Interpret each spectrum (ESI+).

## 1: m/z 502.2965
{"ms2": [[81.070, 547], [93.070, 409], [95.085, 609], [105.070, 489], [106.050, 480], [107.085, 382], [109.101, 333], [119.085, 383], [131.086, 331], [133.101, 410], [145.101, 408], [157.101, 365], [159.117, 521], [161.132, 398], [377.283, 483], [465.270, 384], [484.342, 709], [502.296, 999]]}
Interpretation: Best ion formula, uncertain: C29H44NO4S+. Possibly formed in the source. Confidence 0.86. Retention 5.8 min.
Peak formulas, by exact mass: 81.070: C6H9+; 93.070: C7H9+; 95.085: C7H11+; 105.070: C8H9+; 106.050: C3H8NO3+; 107.085: C8H11+; 109.101: C8H13+; 119.085: C9H11+; 131.086: C10H11+; 133.101: C10H13+; 145.101: C11H13+; 157.101: C12H13+; 159.117: C12H15+; 161.132: C12H17+; 377.283: C27H37O+; 465.270: C29H39NO2S+•; 502.296: C29H44NO4S+ precursor

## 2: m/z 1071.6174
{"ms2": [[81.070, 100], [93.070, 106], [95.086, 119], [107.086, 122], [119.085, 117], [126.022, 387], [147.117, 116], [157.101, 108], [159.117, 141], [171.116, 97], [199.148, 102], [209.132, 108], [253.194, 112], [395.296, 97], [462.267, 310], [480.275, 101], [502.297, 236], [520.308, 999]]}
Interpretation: By mass alone: 171.116 C13H15+, 159.117 C12H15+, 157.101 C12H13+, 147.117 C11H15+, 119.085 C9H11+, 107.086 C8H11+, 95.086 C7H11+, 93.070 C7H9+, 81.070 C6H9+. Formula: undetermined. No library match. Retention 5.8 min.

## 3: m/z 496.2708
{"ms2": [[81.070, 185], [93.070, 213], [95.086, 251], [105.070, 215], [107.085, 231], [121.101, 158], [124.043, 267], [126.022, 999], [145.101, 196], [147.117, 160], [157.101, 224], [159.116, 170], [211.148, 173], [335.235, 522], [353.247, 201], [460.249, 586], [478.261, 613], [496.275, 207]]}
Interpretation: Ion C26H42NO6S+, likely [M+H]+ of C26H41NO6S; structure open. Likely class: Steroids and steroid derivatives. Confidence 0.80. Retention 5.9 min.
Peak formulas, by exact mass: 81.070: C6H9+; 93.070: C7H9+; 95.086: C7H11+; 105.070: C8H9+; 107.085: C8H11+; 121.101: C9H13+; 124.043: C3H10NO2S+; 126.022: C2H8NO3S+; 145.101: C11H13+; 147.117: C11H15+; 157.101: C12H13+; 159.116: C12H15+; 211.148: C16H19+; 335.235: C24H31O+; 353.247: C24H33O2+; 478.261: C26H40NO5S+ (H2O lost); 496.275: C26H42NO6S+ precursor

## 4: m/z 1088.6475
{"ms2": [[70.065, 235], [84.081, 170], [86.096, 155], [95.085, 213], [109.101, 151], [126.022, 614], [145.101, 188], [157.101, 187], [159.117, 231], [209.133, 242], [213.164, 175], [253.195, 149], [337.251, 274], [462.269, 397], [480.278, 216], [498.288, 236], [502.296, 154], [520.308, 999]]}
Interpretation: By mass alone: 159.117 C12H15+, 157.101 C12H13+, 145.101 C11H13+, 109.101 C8H13+, 95.085 C7H11+, 86.096 C5H12N+, 84.081 C5H10N+, 70.065 C4H8N+. Possible markers: 86.096 (leucine or isoleucine immonium), 84.081 (lysine or pipecolate immonium), 70.065 (proline immonium). Formula: undetermined. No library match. Retention 5.9 min.

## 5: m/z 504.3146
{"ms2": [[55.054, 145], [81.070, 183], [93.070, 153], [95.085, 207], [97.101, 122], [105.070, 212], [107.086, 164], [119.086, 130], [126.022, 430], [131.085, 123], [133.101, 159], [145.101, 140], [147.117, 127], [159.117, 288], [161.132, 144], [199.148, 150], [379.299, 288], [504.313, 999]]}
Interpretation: Best ion formula, uncertain: C29H46NO4S+. Another ion of the same compound would help confirm this. Confidence 0.75. Retention 5.9 min.
Peak formulas, by exact mass: 55.054: C4H7+; 81.070: C6H9+; 93.070: C7H9+; 95.085: C7H11+; 97.101: C7H13+; 105.070: C8H9+; 107.086: C8H11+; 119.086: C9H11+; 126.022: C2H8NO3S+; 131.085: C10H11+; 133.101: C10H13+; 145.101: C11H13+; 147.117: C11H15+; 159.117: C12H15+; 161.132: C12H17+; 199.148: C15H19+; 379.299: C27H39O+; 504.313: C29H46NO4S+ precursor

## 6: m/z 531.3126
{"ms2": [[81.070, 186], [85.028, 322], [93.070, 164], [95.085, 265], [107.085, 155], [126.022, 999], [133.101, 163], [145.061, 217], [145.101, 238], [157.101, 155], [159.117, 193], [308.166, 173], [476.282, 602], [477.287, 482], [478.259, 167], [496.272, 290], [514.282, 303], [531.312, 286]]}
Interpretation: By mass alone: 159.117 C12H15+, 157.101 C12H13+, 145.101 C11H13+, 145.061 C5H9N2O3+, 133.101 C10H13+, 107.085 C8H11+, 95.085 C7H11+, 93.070 C7H9+, 85.028 C4H5O2+, 81.070 C6H9+. Formula: undetermined. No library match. Retention 5.9 min.

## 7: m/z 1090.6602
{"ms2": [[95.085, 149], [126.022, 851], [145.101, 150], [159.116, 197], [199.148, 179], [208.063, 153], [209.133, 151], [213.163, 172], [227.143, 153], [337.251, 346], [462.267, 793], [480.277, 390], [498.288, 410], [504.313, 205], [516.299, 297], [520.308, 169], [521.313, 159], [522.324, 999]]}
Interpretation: By mass alone: 159.116 C12H15+, 145.101 C11H13+, 95.085 C7H11+. Formula: undetermined. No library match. Retention 5.9 min.

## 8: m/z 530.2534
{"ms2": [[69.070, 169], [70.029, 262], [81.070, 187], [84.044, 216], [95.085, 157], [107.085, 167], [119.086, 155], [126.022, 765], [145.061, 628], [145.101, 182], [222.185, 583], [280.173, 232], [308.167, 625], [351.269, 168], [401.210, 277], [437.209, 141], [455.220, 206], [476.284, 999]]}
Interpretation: Precursor loses C5H7NO3 to 401.210. By mass alone: 145.101 C11H13+, 145.061 C5H9N2O3+, 119.086 C9H11+, 107.085 C8H11+, 95.085 C7H11+, 84.044 C4H6NO+, 81.070 C6H9+, 70.029 C3H4NO+, 69.070 C5H9+. Possible markers: 84.044 (glutamate or glutamine fragment). Formula: undetermined. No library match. Retention 5.9 min.

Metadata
Organism: Mus musculus
Instrument: Q Exactive
Preparation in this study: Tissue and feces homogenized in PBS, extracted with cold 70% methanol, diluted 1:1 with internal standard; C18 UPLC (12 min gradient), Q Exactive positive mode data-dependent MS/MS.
Extract: 70% methanol
Material: gallbladder
Study: BAAT knockout mouse metabolome
Tags: Mouse, bile acid, BAAT
Repository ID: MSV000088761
